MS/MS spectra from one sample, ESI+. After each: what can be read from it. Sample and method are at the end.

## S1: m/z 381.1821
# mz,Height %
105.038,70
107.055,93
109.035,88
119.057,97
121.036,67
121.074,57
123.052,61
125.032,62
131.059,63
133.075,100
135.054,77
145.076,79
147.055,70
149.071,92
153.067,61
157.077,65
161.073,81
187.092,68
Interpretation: Ion formula C22H25N2O4+; adduct and structure open. This scan alone may not settle the call. Retention time: 0.7 min.

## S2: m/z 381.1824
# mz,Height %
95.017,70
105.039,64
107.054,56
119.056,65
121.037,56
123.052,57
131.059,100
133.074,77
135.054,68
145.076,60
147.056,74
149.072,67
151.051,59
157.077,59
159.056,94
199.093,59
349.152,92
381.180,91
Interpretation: Likely formula C22H24N2O4 ([M+H]+, ion C22H25N2O4+). Retention time: 0.6 min.

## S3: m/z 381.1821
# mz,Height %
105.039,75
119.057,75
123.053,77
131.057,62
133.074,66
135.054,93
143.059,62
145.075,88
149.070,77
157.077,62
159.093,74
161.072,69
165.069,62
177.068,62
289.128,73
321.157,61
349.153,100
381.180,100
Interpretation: Best ion formula, uncertain: C22H25N2O4+. Retention time: 0.6 min.

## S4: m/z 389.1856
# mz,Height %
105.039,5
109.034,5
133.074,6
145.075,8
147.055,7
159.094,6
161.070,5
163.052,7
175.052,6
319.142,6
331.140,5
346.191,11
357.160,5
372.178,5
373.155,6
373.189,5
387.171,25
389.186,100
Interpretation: Best ion formula, uncertain: C24H25N2O3+. Possibly formed in the source. Retention time: 0.6 min.

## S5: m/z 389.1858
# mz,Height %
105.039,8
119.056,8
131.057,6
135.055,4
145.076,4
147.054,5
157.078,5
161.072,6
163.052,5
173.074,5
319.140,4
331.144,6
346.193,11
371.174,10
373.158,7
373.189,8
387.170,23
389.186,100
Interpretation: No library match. Formula: undetermined. Losses from the precursor: H2O to 371.174. Retention time: 0.6 min.

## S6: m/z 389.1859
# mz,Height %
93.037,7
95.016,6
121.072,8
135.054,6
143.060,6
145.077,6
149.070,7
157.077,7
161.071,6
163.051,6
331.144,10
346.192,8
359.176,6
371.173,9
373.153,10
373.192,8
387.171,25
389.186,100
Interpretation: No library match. Formula: undetermined. Retention time: 0.6 min.

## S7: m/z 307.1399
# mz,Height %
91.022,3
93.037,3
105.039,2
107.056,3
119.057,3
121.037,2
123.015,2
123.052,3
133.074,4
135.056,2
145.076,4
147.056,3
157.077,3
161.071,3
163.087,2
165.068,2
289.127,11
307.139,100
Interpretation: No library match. Formula: undetermined. Retention time: 0.7 min.

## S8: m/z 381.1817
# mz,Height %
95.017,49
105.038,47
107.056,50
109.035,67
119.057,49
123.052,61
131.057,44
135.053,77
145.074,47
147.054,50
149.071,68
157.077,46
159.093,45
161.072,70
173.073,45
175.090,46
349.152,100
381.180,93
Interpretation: Likely formula C22H24N2O4 ([M+H]+, ion C22H25N2O4+). Retention time: 0.6 min.

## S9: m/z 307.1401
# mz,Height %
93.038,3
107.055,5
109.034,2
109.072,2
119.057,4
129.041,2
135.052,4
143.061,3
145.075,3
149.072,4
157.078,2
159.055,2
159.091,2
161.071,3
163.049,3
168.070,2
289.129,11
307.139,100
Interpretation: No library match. Formula: undetermined. Losses from the precursor: H2O to 289.129. Retention time: 0.6 min.

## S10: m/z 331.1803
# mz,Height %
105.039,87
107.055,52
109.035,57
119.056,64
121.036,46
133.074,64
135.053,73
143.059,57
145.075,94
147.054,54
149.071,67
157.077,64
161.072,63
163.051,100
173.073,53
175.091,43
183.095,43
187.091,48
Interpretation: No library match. Formula: undetermined. Retention time: 0.6 min.

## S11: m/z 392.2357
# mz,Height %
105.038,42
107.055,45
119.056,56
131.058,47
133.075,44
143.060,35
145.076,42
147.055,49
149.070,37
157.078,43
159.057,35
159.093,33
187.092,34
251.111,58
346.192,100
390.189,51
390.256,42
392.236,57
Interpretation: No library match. Formula: undetermined. Retention time: 0.6 min.

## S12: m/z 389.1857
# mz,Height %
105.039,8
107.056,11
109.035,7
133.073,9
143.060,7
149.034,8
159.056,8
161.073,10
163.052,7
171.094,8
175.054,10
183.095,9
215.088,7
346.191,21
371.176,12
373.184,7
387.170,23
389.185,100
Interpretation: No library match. Formula: undetermined. Retention time: 0.6 min.

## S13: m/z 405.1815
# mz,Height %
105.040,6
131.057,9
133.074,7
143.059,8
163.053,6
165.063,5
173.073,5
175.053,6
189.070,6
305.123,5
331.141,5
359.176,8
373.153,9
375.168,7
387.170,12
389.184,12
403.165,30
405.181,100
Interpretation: Best ion formula, uncertain: C24H25N2O4+. Retention time: 0.6 min.

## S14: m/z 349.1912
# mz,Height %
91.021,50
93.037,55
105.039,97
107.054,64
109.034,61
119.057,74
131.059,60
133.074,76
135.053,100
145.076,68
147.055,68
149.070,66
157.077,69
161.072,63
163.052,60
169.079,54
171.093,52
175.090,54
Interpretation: Best ion formula, uncertain: C22H25N2O2+. This ion alone may not settle the call. Much of the strong signal is not assigned to this ion. Retention time: 0.6 min.

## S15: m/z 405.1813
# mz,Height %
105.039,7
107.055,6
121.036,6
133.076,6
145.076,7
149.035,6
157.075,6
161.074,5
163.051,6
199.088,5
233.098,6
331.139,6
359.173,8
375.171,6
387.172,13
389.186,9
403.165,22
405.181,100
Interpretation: Likely formula C24H24N2O4 ([M+H]+, ion C24H25N2O4+). Retention time: 0.6 min.

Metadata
Organism: Sarcophyton trocheliophorum
Instrument: maXis
Setting: West Channel
Latitude and longitude as deposited: 7.54 N, 134.47 E
Method: C18 reverse phase, ESI positive, maXis
Material: soft coral crude extract
Extract: dichloromethane-methanol (1:1)
Title: Sarcophyton coral samples from Palau
Keywords: Sarcophyton, cembrane, cembranoid, terpene, diterpene, Palau
